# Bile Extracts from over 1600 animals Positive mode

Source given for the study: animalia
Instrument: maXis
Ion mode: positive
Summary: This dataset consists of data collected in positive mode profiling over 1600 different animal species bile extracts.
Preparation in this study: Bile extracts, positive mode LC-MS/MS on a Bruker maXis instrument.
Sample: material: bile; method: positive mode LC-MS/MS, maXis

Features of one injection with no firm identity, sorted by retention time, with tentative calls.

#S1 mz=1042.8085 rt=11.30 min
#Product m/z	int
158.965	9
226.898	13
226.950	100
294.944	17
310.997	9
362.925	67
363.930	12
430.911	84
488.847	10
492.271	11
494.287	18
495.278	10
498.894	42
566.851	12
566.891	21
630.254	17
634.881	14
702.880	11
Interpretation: Likely salt cluster ion: C15H13O28F3Na15+.

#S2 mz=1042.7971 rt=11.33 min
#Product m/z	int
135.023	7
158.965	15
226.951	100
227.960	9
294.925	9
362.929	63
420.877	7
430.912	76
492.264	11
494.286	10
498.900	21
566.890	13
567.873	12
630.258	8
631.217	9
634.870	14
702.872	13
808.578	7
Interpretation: Likely salt cluster ion: C12H19O31P2Na14+.

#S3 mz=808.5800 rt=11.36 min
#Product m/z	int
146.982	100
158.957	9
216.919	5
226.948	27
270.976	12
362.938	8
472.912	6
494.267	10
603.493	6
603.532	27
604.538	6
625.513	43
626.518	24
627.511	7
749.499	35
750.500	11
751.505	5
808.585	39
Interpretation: Tentatively the lipid PC 36:2 (C44H84NO8P, [M+Na]+).
Peaks: 808.585: C44H84NNaO8P+ precursor; 146.982: C2H5NaO4P+

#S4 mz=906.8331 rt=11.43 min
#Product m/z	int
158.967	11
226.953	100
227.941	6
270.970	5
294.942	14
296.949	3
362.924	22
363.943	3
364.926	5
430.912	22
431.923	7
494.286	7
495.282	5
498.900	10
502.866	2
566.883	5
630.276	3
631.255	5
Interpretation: Likely salt cluster ion: C13H13O26Na14+. This scan alone may not settle the call.

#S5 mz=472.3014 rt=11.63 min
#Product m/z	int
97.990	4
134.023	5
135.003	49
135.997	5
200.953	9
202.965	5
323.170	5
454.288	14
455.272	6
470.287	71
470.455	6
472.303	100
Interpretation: Composition C26H43NNaO5+; not identified further. This scan alone may not settle the call.

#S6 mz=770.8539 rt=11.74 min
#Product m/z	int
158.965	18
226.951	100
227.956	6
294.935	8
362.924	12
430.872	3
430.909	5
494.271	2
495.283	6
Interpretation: Likely salt cluster ion: C11H7O18F6Na10+.

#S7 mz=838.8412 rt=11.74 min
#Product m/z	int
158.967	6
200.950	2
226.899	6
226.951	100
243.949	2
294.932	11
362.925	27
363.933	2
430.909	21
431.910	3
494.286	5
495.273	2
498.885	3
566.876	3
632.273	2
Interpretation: Likely salt cluster ion: C12H8O20F6Na11+.

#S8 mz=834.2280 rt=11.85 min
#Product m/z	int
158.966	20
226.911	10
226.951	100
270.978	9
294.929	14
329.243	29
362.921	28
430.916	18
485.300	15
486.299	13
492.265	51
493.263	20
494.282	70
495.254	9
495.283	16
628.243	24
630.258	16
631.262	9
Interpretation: Reads as siloxane background ion. This scan alone may not settle the call.

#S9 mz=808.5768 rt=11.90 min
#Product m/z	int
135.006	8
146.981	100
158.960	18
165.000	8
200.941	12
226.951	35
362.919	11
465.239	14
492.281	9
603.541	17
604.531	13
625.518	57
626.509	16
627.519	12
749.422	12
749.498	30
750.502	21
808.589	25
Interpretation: Tentatively the lipid PC 36:2 (C44H84NO8P, [M+Na]+).
Peaks: 808.589: C44H84NNaO8P+ precursor; 750.502: C40H74NNaO8P+ loss of C4H10; 492.281: C25H44NNaO5P+; 465.239: C23H39NaO6P+; 146.981: C2H5NaO4P+; 135.006: C5H4NaO3+

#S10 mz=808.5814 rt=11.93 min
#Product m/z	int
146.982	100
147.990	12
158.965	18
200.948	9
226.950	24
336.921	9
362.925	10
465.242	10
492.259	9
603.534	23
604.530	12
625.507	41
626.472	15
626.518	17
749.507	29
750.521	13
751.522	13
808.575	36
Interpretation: Best ion formula, uncertain: C44H84NNaO8P+. Class: Glycerophospholipids.
Peaks: 808.575: C44H84NNaO8P+ precursor; 751.522: C41H77NaO8P+ loss of C3H7N; 749.507: C41H75NaO8P+ loss of C3H9N; 146.982: C2H5NaO4P+

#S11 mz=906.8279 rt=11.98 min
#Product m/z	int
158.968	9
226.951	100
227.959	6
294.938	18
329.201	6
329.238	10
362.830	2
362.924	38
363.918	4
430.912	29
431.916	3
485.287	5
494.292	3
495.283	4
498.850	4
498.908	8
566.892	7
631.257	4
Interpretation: Likely salt cluster ion: C13H13O26Na14+.

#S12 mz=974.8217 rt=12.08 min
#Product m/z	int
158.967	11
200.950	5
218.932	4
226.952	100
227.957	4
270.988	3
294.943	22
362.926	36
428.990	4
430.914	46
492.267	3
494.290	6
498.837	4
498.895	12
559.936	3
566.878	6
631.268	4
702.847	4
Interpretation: Best ion formula, uncertain: C63H108NO6+. This scan alone may not settle the call. Much of the strong signal is not assigned to this ion.

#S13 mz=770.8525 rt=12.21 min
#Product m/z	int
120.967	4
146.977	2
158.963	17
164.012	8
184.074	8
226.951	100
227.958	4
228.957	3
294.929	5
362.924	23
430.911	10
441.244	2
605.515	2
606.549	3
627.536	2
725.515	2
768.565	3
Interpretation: Likely salt cluster ion: C11H7O18F6Na10+. This scan alone may not settle the call.

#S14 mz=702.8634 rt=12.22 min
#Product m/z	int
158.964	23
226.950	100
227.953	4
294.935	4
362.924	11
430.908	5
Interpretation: Likely salt cluster ion: C7H14O21P2Na9+. This scan alone may not settle the call.

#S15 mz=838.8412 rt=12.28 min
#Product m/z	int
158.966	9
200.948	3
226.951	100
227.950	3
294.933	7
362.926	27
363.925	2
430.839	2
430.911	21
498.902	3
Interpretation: Likely salt cluster ion: C12H8O20F6Na11+.

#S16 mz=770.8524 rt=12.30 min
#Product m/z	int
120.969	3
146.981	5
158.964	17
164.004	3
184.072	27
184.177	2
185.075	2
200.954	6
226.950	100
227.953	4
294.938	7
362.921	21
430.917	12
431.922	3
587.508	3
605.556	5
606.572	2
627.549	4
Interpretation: Likely salt cluster ion: C11H7O18F6Na10+.

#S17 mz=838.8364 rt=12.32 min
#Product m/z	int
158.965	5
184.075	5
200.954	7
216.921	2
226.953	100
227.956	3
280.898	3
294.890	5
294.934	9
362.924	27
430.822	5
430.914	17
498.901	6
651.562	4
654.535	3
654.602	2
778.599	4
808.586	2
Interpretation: Likely salt cluster ion: C12H8O20F6Na11+.

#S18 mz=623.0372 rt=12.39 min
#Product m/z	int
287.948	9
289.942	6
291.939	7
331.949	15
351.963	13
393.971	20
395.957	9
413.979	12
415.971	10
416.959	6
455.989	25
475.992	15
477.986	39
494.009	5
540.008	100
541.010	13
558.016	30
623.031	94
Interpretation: Reads as inorganic or metal-containing ion. This scan alone may not settle the call.

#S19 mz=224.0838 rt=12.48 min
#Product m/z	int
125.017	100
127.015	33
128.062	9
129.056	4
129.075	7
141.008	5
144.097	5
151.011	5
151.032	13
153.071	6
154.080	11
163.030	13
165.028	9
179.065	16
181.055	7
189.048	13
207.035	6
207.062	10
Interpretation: Composition C12H15ClNO+; not identified further. This scan alone may not settle the call.
Peaks: 189.048: C12H10Cl+ loss of H2O + NH3; 163.030: C10H8Cl+ loss of C2H7NO; 151.032: C9H8Cl+ loss of C3H7NO; 125.017: C7H6Cl+ loss of C5H9NO

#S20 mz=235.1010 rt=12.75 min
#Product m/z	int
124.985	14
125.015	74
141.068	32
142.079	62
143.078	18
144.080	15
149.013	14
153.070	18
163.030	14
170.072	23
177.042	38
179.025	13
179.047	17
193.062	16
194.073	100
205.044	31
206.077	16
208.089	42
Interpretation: Best ion formula, uncertain: C13H16ClN2+. This scan alone may not settle the call.
Peaks: 208.089: C12H15ClN+ loss of HCN; 194.073: C11H13ClN+ loss of C2H3N; 170.072: C9H13ClN+ loss of C4H3N; 163.030: C10H8Cl+ loss of C3H8N2; 144.080: C10H10N+ loss of C3H6ClN; 125.015: C7H6Cl+

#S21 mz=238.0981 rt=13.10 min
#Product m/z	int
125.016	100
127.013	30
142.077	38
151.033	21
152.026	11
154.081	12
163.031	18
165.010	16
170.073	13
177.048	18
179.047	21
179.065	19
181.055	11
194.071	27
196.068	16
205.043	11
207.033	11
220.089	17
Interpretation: Losses from the precursor: H2O to 220.089. Tentative formulas, best first: C13H17ClNO+, score 0.33.

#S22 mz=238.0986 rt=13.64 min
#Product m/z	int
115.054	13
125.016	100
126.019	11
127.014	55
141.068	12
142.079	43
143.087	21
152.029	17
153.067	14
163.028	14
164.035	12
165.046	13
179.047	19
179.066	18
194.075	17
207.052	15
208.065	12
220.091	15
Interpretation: Tentatively Ketamine, CNC1(c2ccccc2Cl)CCCCC1=O (C13H16ClNO, [M+H]+).
Peaks: 220.091: C13H15ClN+ loss of H2O; 194.075: C11H13ClN+ loss of C2H4O; 165.046: C10H10Cl+ loss of C3H7NO; 143.087: C11H11+ loss of C2H6ClNO; 125.016: C7H6Cl+; 115.054: C9H7+
Structure candidates for C13H16ClNO [M+H]+, most likely first: Ketamine, CNC1(c2ccccc2Cl)CCCCC1=O, p=56%; not listed, p=44%
